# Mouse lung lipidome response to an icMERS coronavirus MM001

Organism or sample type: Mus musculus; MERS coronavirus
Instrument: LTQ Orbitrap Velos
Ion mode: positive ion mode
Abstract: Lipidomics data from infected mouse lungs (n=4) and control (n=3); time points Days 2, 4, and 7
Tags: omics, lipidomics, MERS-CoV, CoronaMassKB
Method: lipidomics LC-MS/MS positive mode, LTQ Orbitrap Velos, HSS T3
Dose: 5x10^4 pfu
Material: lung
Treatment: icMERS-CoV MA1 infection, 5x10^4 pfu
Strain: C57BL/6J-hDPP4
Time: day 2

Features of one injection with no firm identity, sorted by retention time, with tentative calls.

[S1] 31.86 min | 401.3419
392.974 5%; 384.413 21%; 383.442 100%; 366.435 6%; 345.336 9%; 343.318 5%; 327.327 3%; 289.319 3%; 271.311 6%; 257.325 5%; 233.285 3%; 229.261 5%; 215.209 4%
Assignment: Composition C27H45O2+; not identified further. A better scan would help confirm this. Some main peaks are unassigned, so the spectrum may be mixed.

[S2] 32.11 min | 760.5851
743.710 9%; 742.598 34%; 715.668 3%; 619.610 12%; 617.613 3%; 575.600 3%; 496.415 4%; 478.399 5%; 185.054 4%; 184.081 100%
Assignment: Best ion formula, uncertain: C42H83NO8P+.

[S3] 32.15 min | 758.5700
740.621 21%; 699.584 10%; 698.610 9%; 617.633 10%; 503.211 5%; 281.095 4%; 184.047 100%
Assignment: Best ion formula, uncertain: C42H81NO8P+.
